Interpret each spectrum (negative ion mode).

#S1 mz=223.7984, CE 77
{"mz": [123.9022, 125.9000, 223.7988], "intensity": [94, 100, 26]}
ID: Likely inorganic or metal-containing ion. This scan alone may not settle the call. RT 97 s.

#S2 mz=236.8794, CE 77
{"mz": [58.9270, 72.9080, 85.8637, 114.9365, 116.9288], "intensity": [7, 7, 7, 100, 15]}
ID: Likely inorganic or metal-containing ion. RT 97 s.

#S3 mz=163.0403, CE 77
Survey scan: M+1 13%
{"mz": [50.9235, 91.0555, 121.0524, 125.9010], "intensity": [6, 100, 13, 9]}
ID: C9H7O3-; most likely C9H8O3 as [M-H]-. No structure assigned. RT 100 s.
Annotated peaks: m/z 91.0555 C7H7- (C2O3 lost)
Candidates for C9H8O3 [M-H]-, with the chance of each: Phenylpyruvic acid, O=C(O)C(=O)Cc1ccccc1 0.16 | 3-[(Z)-but-2-enylidene]-4-methylideneoxolane-2,5-dione, C=C1C(=O)OC(=O)C1=CC=CC 0.03 | not listed 0.81

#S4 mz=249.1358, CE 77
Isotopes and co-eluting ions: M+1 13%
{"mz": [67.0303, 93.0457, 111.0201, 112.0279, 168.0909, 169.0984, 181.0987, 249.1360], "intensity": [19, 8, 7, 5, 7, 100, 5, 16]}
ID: [M-H]- of C12H18N4O2; a weak lead is Cyclo(histidyl-leucyl), CC(C)CC1NC(=O)C(Cc2cnc[nH]2)NC1=O or something close to it. Class: Carboxylic acids and derivatives. RT 99 s.
Annotated peaks: m/z 249.1360 precursor | m/z 181.0987 C9H13N2O2- (C3H4N2 lost) | m/z 169.0984 C8H13N2O2- (C4H4N2 lost) | m/z 111.0201 C4H3N2O2- (C8H14N2 lost) | m/z 93.0457 C5H5N2- (C7H12N2O2 lost) | m/z 67.0303 C3H3N2- (C9H14N2O2 lost)
Candidates for C12H18N4O2 [M-H]-, with the chance of each: Cyclo(histidyl-leucyl), CC(C)CC1NC(=O)C(Cc2cnc[nH]2)NC1=O 0.67 | not listed 0.33

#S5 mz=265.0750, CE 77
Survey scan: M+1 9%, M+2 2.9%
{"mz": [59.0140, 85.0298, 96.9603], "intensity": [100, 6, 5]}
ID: C10H17O6S-; most likely C10H18O6S as [M-H]-. No structure assigned. This scan alone may not settle the call. RT 97 s.
Annotated peaks: m/z 96.9603 HO4S- (C10H16O2 lost) | m/z 85.0298 C4H5O2- (C6H12O4S lost) | m/z 59.0140 C2H3O2-

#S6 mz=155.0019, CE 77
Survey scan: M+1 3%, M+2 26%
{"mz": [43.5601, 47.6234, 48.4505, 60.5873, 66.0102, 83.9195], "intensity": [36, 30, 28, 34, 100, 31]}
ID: Tentative composition C3H7O5S-. This scan alone may not settle the call. Some main peaks are unassigned, so the spectrum may be mixed. RT 99 s.

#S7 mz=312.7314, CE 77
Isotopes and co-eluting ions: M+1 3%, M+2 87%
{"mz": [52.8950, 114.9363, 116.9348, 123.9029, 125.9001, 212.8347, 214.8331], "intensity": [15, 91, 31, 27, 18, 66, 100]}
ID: Likely inorganic or metal-containing ion. RT 97 s.

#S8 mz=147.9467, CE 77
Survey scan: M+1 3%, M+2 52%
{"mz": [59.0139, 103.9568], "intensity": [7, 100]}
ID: Likely inorganic or metal-containing ion. RT 96 s.

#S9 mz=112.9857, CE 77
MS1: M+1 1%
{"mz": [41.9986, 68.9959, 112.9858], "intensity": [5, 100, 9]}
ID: [M-H]- of C2HF3O2; a weak lead is Trifluoroacetic acid, O=C(O)C(F)(F)F or something close to it. Class: Carboxylic acids and derivatives. RT 95 s.
Annotated peaks: m/z 112.9858 precursor | m/z 68.9959 CF3- (CO2 lost)
Candidates for C2HF3O2 [M-H]-, with the chance of each: Trifluoroacetic acid, O=C(O)C(F)(F)F 0.49 | not listed 0.51

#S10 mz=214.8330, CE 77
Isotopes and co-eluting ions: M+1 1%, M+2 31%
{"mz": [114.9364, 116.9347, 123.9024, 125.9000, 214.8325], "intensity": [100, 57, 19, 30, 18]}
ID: Likely inorganic or metal-containing ion. RT 97 s.

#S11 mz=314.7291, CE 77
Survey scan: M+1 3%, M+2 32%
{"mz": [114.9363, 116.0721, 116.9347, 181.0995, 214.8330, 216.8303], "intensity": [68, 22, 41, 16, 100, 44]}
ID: Likely inorganic or metal-containing ion. RT 97 s.

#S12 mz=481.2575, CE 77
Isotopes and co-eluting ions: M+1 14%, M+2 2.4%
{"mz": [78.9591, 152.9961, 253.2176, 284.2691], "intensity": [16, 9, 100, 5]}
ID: Likely the lipid LPG 16:1 (C22H43O9P, [M-H]-). RT 97 s.
Annotated peaks: m/z 253.2176 C16H29O2- | m/z 152.9961 C3H6O5P- | m/z 78.9591 O3P-

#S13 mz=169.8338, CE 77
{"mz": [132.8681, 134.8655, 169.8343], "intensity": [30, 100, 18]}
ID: Likely inorganic or metal-containing ion. RT 99 s.

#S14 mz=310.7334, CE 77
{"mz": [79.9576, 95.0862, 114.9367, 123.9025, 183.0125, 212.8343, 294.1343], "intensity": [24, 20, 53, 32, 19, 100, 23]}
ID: Likely inorganic or metal-containing ion. RT 97 s.

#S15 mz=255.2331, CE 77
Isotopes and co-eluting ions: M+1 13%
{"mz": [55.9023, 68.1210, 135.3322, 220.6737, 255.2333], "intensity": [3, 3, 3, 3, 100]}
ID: Tentative composition C16H31O2-. This scan alone may not settle the call. RT 98 s.

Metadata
Organism or sample type: Escherichia coli
Instrument: Thermo Orbitrap Exploris 240
Material: bacterial cell pellet
Strain: clinical isolate
Time: 0 h
Dose: 4x MIC
Title: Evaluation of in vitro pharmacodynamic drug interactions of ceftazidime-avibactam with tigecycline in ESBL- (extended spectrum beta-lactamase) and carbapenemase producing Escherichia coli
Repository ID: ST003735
